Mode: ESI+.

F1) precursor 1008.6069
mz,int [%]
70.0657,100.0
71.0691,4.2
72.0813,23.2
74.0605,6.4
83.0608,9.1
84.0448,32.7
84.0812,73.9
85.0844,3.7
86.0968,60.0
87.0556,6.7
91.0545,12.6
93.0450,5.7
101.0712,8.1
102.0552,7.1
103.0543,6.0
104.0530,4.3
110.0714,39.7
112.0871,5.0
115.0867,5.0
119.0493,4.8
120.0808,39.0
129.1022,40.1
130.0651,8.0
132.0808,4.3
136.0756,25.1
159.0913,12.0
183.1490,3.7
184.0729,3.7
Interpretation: Low-mass fragments fit 159.0913 C10H11N2+, 130.0651 C9H8N+, 120.0808 C8H10N+, 115.0867 C5H11N2O+, 110.0714 C5H8N3+, 103.0543 C8H7+, 102.0552 C4H8NO2+, 101.0712 C4H9N2O+, 93.0450 C5H5N2+, 91.0545 C7H7+, 87.0556 C3H7N2O+, 86.0968 C5H12N+, 84.0812 C5H10N+, 84.0448 C4H6NO+, 83.0608 C4H7N2+, 74.0605 C3H8NO+, 72.0813 C4H10N+, 70.0657 C4H8N+. Often a marker: 120.0808 (phenylalanine immonium), 110.0714 (histidine immonium), 84.0812 (lysine or pipecolate immonium); isomers are possible. It comes off at 349 s.

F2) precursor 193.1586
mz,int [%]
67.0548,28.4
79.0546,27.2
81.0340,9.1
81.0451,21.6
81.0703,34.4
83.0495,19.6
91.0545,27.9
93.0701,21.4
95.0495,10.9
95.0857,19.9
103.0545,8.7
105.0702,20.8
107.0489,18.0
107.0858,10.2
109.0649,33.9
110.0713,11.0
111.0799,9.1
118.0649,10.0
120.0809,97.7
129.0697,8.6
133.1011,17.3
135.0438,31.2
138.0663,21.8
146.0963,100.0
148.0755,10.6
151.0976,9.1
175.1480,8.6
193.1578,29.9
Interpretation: Low-mass fragments fit 133.1011 C10H13+, 120.0809 C8H10N+, 109.0649 C7H9O+, 107.0858 C8H11+, 105.0702 C8H9+, 95.0857 C7H11+, 95.0495 C6H7O+, 93.0701 C7H9+, 91.0545 C7H7+, 83.0495 C5H7O+, 81.0703 C6H9+, 81.0340 C5H5O+, 79.0546 C6H7+, 67.0548 C5H7+. Often a marker: 120.0809 (phenylalanine immonium), 91.0545 (benzyl or tropylium); isomers are possible. It comes off at 260 s.

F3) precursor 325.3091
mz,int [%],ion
55.0548,52.1,C4H7+
57.0706,47.0,C4H9+
67.0548,27.9,C5H7+
69.0703,61.8,C5H9+
69.9831,100.0,
71.0861,20.9,C5H11+
79.0548,18.0,C6H7+
81.0703,67.1,C6H9+
83.0860,23.2,C6H11+
84.8757,12.3,
85.1017,16.2,C6H13+
93.0701,14.3,C7H9+
95.0857,49.8,C7H11+
97.0654,18.0,C6H9O+
107.0857,20.6,C8H11+
109.1011,19.8,C8H13+
121.1012,14.8,C9H13+
135.1167,21.5,C10H15+
252.0781,15.2,
275.2715,29.1,
313.2639,14.4,
Interpretation: Best ion formula, uncertain: C21H41O2+. Estimated probability 0.57. It comes off at 233 s.

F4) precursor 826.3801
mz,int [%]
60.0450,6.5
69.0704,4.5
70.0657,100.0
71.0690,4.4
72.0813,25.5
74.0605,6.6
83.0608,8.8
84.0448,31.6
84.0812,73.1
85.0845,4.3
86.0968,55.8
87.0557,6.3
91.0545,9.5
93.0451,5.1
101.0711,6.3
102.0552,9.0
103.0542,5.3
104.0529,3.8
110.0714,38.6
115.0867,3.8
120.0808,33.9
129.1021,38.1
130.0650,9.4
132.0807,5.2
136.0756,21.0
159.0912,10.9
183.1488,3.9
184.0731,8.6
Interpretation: Low-mass fragments fit 159.0912 C10H11N2+, 132.0807 C9H10N+, 130.0650 C9H8N+, 120.0808 C8H10N+, 110.0714 C5H8N3+, 103.0542 C8H7+, 102.0552 C4H8NO2+, 101.0711 C4H9N2O+, 93.0451 C5H5N2+, 91.0545 C7H7+, 87.0557 C3H7N2O+, 86.0968 C5H12N+, 84.0812 C5H10N+, 84.0448 C4H6NO+, 83.0608 C4H7N2+, 74.0605 C3H8NO+, 72.0813 C4H10N+, 70.0657 C4H8N+, 60.0450 C2H6NO+. Often a marker: 120.0808 (phenylalanine immonium), 110.0714 (histidine immonium), 84.0812 (lysine or pipecolate immonium); isomers are possible. It comes off at 351 s.

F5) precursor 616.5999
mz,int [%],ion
55.0550,4.9,C4H7+
56.0501,7.7,C3H6N+
57.0706,4.8,C4H9+
67.0548,9.4,C5H7+
69.0703,5.8,C5H9+
71.0861,3.2,
79.0546,7.2,C6H7+
81.0704,7.9,C6H9+
82.0656,33.4,C5H8N+
83.0858,5.8,C6H11+
93.0702,8.8,C7H9+
95.0859,7.0,C7H11+
96.0811,7.1,C6H10N+
97.1012,1.8,
107.0858,2.8,
109.1012,3.5,
238.2528,7.7,C16H32N+
250.2522,100.0,C17H32N+
251.2561,14.7,
252.2681,1.9,
262.2523,42.6,C18H32N+
263.2554,6.6,
264.2680,29.8,C18H34N+
265.2712,4.8,
268.2638,9.7,C17H34NO+
280.2621,5.4,
598.5880,3.0,
616.6023,11.5,C41H78NO2+ (precursor)
Interpretation: A weak lead: Cer 41:2;O2, C41H79NO3, [M+H-H2O]+. Estimated probability 0.58. It comes off at 304 s.

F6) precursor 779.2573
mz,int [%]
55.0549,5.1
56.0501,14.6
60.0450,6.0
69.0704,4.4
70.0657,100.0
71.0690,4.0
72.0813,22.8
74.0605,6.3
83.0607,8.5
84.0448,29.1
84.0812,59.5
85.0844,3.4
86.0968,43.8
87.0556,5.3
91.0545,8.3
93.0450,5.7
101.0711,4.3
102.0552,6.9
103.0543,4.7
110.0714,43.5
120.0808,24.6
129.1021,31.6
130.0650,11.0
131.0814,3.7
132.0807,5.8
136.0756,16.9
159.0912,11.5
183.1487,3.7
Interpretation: Low-mass fragments fit 159.0912 C10H11N2+, 132.0807 C9H10N+, 130.0650 C9H8N+, 120.0808 C8H10N+, 110.0714 C5H8N3+, 102.0552 C4H8NO2+, 93.0450 C5H5N2+, 91.0545 C7H7+, 87.0556 C3H7N2O+, 86.0968 C5H12N+, 84.0812 C5H10N+, 84.0448 C4H6NO+, 83.0607 C4H7N2+, 74.0605 C3H8NO+, 72.0813 C4H10N+, 70.0657 C4H8N+, 60.0450 C2H6NO+, 56.0501 C3H6N+, 55.0549 C4H7+. Often a marker: 120.0808 (phenylalanine immonium), 110.0714 (histidine immonium), 86.0968 (leucine or isoleucine immonium); isomers are possible. It comes off at 357 s.

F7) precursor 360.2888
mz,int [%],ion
55.0549,6.2,C4H7+
57.0706,6.1,C4H9+
67.0548,16.4,C5H7+
69.0704,7.5,C5H9+
75.0268,26.3,
79.0546,11.4,C6H7+
81.0703,16.6,C6H9+
82.0655,8.1,C5H8N+
91.0546,16.3,C7H7+
92.0531,4.8,
93.0701,12.9,C7H9+
94.0655,7.6,C6H8N+
95.0858,13.2,C7H11+
105.0700,12.5,C8H9+
107.0856,8.1,C8H11+
109.1013,6.0,C8H13+
117.0699,6.1,C9H9+
119.0855,9.5,C9H11+
121.1010,6.9,C9H13+
129.0697,3.4,C10H9+
131.0854,7.7,C10H11+
133.1010,7.7,C10H13+
134.0961,6.1,C9H12N+
145.1006,4.6,C11H13+
147.1165,3.3,C11H15+
148.1117,4.9,C10H14N+
343.2630,3.6,C23H35O2+ (loss of NH3)
360.2888,100.0,C23H38NO2+ (precursor)
Interpretation: Ion formula C23H38NO2+; adduct and structure open. Estimated probability 0.91. It comes off at 210 s.

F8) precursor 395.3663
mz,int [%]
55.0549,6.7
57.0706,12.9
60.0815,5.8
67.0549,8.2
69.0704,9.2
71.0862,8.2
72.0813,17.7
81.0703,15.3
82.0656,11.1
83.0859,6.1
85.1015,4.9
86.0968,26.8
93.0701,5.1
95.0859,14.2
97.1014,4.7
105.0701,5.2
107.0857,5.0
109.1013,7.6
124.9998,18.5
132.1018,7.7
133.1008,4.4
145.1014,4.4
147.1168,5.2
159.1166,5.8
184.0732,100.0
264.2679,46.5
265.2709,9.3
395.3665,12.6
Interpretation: Low-mass fragments fit 159.1166 C12H15+, 147.1168 C11H15+, 109.1013 C8H13+, 107.0857 C8H11+, 105.0701 C8H9+, 95.0859 C7H11+, 93.0701 C7H9+, 86.0968 C5H12N+, 83.0859 C6H11+, 82.0656 C5H8N+, 81.0703 C6H9+, 72.0813 C4H10N+, 71.0862 C5H11+, 69.0704 C5H9+, 67.0549 C5H7+, 60.0815 C3H10N+, 57.0706 C4H9+, 55.0549 C4H7+. It comes off at 213 s.

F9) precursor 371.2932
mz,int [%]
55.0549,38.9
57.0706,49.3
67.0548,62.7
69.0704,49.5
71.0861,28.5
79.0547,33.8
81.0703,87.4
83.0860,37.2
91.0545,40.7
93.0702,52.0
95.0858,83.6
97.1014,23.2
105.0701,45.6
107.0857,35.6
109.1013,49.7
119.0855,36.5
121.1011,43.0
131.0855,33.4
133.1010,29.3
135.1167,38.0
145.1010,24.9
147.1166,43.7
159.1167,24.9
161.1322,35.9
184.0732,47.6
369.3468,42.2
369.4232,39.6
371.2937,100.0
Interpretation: Low-mass fragments fit 161.1322 C12H17+, 159.1167 C12H15+, 147.1166 C11H15+, 145.1010 C11H13+, 135.1167 C10H15+, 133.1010 C10H13+, 131.0855 C10H11+, 121.1011 C9H13+, 119.0855 C9H11+, 109.1013 C8H13+, 107.0857 C8H11+, 105.0701 C8H9+, 97.1014 C7H13+, 95.0858 C7H11+, 93.0702 C7H9+, 91.0545 C7H7+, 83.0860 C6H11+, 81.0703 C6H9+, 79.0547 C6H7+, 71.0861 C5H11+, 69.0704 C5H9+, 67.0548 C5H7+, 57.0706 C4H9+, 55.0549 C4H7+. Often a marker: 91.0545 (benzyl or tropylium); isomers are possible. It comes off at 215 s.

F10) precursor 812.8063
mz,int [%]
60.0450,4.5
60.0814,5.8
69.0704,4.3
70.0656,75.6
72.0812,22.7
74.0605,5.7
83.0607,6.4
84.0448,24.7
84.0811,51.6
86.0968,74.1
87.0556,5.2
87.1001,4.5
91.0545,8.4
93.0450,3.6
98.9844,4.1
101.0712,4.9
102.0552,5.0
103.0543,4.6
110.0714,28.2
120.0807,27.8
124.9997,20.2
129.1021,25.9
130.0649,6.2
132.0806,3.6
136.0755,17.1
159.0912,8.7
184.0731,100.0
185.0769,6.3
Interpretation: Low-mass fragments fit 159.0912 C10H11N2+, 130.0649 C9H8N+, 120.0807 C8H10N+, 110.0714 C5H8N3+, 91.0545 C7H7+, 87.0556 C3H7N2O+, 86.0968 C5H12N+, 84.0811 C5H10N+, 84.0448 C4H6NO+, 83.0607 C4H7N2+, 74.0605 C3H8NO+, 72.0812 C4H10N+, 70.0656 C4H8N+, 60.0814 C3H10N+. Often a marker: 120.0807 (phenylalanine immonium), 110.0714 (histidine immonium), 84.0811 (lysine or pipecolate immonium); isomers are possible. It comes off at 352 s.

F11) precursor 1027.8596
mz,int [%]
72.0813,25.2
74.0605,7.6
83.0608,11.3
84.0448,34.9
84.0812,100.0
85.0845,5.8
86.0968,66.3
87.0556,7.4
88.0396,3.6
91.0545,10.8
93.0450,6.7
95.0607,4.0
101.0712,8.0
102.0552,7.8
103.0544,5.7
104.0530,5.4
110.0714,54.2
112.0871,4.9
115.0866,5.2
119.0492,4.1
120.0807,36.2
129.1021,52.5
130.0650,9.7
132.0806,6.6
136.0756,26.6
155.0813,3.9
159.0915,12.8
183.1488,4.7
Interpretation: Low-mass fragments fit 159.0915 C10H11N2+, 132.0806 C9H10N+, 130.0650 C9H8N+, 120.0807 C8H10N+, 115.0866 C5H11N2O+, 110.0714 C5H8N3+, 103.0544 C8H7+, 102.0552 C4H8NO2+, 101.0712 C4H9N2O+, 93.0450 C5H5N2+, 91.0545 C7H7+, 87.0556 C3H7N2O+, 86.0968 C5H12N+, 84.0812 C5H10N+, 84.0448 C4H6NO+, 83.0608 C4H7N2+, 74.0605 C3H8NO+, 72.0813 C4H10N+. Often a marker: 120.0807 (phenylalanine immonium), 110.0714 (histidine immonium), 86.0968 (leucine or isoleucine immonium); isomers are possible. It comes off at 358 s.

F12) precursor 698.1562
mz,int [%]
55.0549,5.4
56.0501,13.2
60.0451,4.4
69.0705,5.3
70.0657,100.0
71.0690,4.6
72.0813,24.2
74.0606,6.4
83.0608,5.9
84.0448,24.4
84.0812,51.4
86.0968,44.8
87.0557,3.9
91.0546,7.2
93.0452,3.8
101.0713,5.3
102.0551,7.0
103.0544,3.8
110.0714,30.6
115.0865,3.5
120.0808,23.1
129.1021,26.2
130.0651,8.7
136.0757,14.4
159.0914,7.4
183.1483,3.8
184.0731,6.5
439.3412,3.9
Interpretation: Low-mass fragments fit 159.0914 C10H11N2+, 130.0651 C9H8N+, 120.0808 C8H10N+, 110.0714 C5H8N3+, 102.0551 C4H8NO2+, 101.0713 C4H9N2O+, 91.0546 C7H7+, 86.0968 C5H12N+, 84.0812 C5H10N+, 84.0448 C4H6NO+, 83.0608 C4H7N2+, 74.0606 C3H8NO+, 72.0813 C4H10N+, 70.0657 C4H8N+, 69.0705 C5H9+, 56.0501 C3H6N+, 55.0549 C4H7+. Often a marker: 120.0808 (phenylalanine immonium), 110.0714 (histidine immonium), 84.0812 (lysine or pipecolate immonium); isomers are possible. It comes off at 349 s.

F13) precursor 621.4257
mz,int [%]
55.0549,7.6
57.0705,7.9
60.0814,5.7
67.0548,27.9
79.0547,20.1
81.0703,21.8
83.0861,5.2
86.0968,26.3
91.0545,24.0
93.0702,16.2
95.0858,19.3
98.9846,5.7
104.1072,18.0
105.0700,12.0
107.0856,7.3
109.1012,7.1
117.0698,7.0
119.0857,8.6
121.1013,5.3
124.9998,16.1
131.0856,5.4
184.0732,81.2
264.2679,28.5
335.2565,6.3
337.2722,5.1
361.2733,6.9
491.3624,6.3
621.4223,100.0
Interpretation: Ranked ion formulas (unconfirmed): C38H57N2O5+ (95% of fragment height). Low-mass fragments fit 131.0856 C10H11+, 121.1013 C9H13+, 119.0857 C9H11+, 117.0698 C9H9+, 109.1012 C8H13+, 107.0856 C8H11+, 105.0700 C8H9+, 104.1072 C5H14NO+, 95.0858 C7H11+, 93.0702 C7H9+, 91.0545 C7H7+, 86.0968 C5H12N+, 83.0861 C6H11+, 81.0703 C6H9+, 79.0547 C6H7+, 67.0548 C5H7+, 60.0814 C3H10N+, 57.0705 C4H9+, 55.0549 C4H7+. Often a marker: 104.1072 (choline), 91.0545 (benzyl or tropylium); isomers are possible. It comes off at 215 s.

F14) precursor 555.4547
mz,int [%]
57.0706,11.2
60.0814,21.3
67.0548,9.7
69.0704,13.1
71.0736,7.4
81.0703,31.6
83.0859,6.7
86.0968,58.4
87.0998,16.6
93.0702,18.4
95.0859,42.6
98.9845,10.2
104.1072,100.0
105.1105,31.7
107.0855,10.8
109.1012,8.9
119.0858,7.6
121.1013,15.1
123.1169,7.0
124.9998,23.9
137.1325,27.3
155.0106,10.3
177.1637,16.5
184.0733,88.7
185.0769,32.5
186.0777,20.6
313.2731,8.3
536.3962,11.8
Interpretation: Low-mass fragments fit 137.1325 C10H17+, 123.1169 C9H15+, 121.1013 C9H13+, 119.0858 C9H11+, 109.1012 C8H13+, 107.0855 C8H11+, 104.1072 C5H14NO+, 95.0859 C7H11+, 93.0702 C7H9+, 86.0968 C5H12N+, 83.0859 C6H11+, 81.0703 C6H9+, 69.0704 C5H9+, 67.0548 C5H7+, 60.0814 C3H10N+, 57.0706 C4H9+. Often a marker: 104.1072 (choline); isomers are possible. It comes off at 196 s.

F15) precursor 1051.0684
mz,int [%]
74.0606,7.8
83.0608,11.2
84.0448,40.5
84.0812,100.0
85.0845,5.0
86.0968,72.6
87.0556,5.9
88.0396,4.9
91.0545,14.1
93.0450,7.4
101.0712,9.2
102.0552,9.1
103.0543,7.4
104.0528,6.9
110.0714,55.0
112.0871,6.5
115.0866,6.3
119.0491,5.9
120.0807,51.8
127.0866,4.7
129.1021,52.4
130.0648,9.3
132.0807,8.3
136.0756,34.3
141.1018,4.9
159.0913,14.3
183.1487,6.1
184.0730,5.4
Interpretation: Low-mass fragments fit 159.0913 C10H11N2+, 132.0807 C9H10N+, 130.0648 C9H8N+, 120.0807 C8H10N+, 115.0866 C5H11N2O+, 112.0871 C5H10N3+, 110.0714 C5H8N3+, 103.0543 C8H7+, 102.0552 C4H8NO2+, 101.0712 C4H9N2O+, 93.0450 C5H5N2+, 91.0545 C7H7+, 87.0556 C3H7N2O+, 86.0968 C5H12N+, 84.0812 C5H10N+, 84.0448 C4H6NO+, 83.0608 C4H7N2+, 74.0606 C3H8NO+. Often a marker: 120.0807 (phenylalanine immonium), 110.0714 (histidine immonium), 84.0812 (lysine or pipecolate immonium); isomers are possible. It comes off at 349 s.

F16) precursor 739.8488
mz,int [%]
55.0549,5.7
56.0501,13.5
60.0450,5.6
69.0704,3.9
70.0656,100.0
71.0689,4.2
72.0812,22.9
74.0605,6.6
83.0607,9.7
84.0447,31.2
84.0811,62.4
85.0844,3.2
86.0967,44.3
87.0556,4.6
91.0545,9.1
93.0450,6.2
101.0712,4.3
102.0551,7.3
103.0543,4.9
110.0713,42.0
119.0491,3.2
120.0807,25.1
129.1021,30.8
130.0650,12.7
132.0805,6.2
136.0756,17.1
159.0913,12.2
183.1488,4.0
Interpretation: Low-mass fragments fit 159.0913 C10H11N2+, 132.0805 C9H10N+, 130.0650 C9H8N+, 120.0807 C8H10N+, 110.0713 C5H8N3+, 102.0551 C4H8NO2+, 93.0450 C5H5N2+, 91.0545 C7H7+, 86.0967 C5H12N+, 84.0811 C5H10N+, 84.0447 C4H6NO+, 83.0607 C4H7N2+, 74.0605 C3H8NO+, 72.0812 C4H10N+, 70.0656 C4H8N+, 60.0450 C2H6NO+, 56.0501 C3H6N+, 55.0549 C4H7+. Often a marker: 120.0807 (phenylalanine immonium), 110.0713 (histidine immonium), 86.0967 (leucine or isoleucine immonium); isomers are possible. It comes off at 359 s.

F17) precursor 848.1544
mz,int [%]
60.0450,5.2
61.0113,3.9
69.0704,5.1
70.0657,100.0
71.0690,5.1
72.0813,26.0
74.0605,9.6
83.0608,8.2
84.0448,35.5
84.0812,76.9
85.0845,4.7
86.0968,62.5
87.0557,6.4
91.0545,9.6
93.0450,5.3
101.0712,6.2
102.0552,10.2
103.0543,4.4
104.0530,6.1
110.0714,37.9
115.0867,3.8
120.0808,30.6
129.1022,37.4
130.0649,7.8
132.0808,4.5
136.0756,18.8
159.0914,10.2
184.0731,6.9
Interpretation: Low-mass fragments fit 159.0914 C10H11N2+, 130.0649 C9H8N+, 120.0808 C8H10N+, 110.0714 C5H8N3+, 102.0552 C4H8NO2+, 101.0712 C4H9N2O+, 93.0450 C5H5N2+, 91.0545 C7H7+, 87.0557 C3H7N2O+, 86.0968 C5H12N+, 84.0812 C5H10N+, 84.0448 C4H6NO+, 83.0608 C4H7N2+, 74.0605 C3H8NO+, 72.0813 C4H10N+, 70.0657 C4H8N+, 69.0704 C5H9+, 60.0450 C2H6NO+. Often a marker: 120.0808 (phenylalanine immonium), 110.0714 (histidine immonium), 84.0812 (lysine or pipecolate immonium); isomers are possible. It comes off at 349 s.

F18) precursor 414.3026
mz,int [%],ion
55.0550,8.4,C4H7+
56.0502,46.1,C3H6N+
57.0706,4.3,C4H9+
61.0113,18.6,C2H5S+
67.0547,7.4,C5H7+
69.0704,9.4,C5H9+
79.0546,4.3,C6H7+
81.0702,7.4,C6H9+
83.0859,4.5,C6H11+
91.0546,1.7,
93.0700,4.6,C7H9+
95.0858,11.0,C7H11+
97.1012,3.9,
102.0551,9.1,C4H8NO2+
104.0531,75.2,C4H10NS+
107.0855,4.1,C8H11+
109.1012,4.3,C8H13+
119.0855,4.3,C9H11+
120.0806,3.2,
121.1014,3.0,
133.0317,36.9,C5H9O2S+
135.1165,1.7,
137.0598,2.6,
150.0581,100.0,C5H12NO2S+
151.0616,5.6,
184.0736,9.2,
366.2993,13.7,C22H40NO3+ (loss of CH4S)
414.3085,3.8,C23H44NO3S+ (precursor)
Interpretation: Probably FA 18:1 amide of methionine, C23H43NO3S, as [M+H]+. Estimated probability 0.76. It comes off at 198 s.

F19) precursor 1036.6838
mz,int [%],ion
81.0703,3.2,
85.1015,4.2,C6H13+
86.0968,49.0,C5H12N+
88.0396,11.0,C3H6NO2+
95.0858,5.0,C7H11+
98.9844,12.5,H4O4P+
104.1072,86.5,C5H14NO+
105.1104,4.6,
106.0501,6.5,C3H8NO3+
124.9998,28.9,C2H6O4P+
155.0101,6.3,C3H8O5P+
184.0731,100.0,C5H15NO4P+
185.0767,5.3,
338.3402,3.4,
341.3040,14.7,C21H41O3+
342.3070,8.9,
369.3352,24.7,C23H45O3+
370.3382,5.1,
421.2702,4.2,C21H42O6P+
422.2735,3.1,
492.3435,10.7,C25H51NO6P+
508.3004,2.8,
510.3550,17.5,C25H53NO7P+
511.3582,4.0,
534.3909,6.5,
535.3915,2.7,
552.4017,76.1,
553.4050,20.3,
Interpretation: Best ion formula, uncertain: C57H99NO13P+. Estimated probability 0.80. It comes off at 193 s.

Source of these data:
Organism: Mus musculus
Instrument: Q Exactive Plus
Preparation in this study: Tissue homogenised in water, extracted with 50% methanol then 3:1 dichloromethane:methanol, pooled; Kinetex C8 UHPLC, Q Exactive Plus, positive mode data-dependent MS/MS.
Strain: C3H/HeJ
Method: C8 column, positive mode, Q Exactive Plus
Time: 17 days after infection
Treatment: infected, benznidazole
Material: liver
Health: acute Chagas disease
Project: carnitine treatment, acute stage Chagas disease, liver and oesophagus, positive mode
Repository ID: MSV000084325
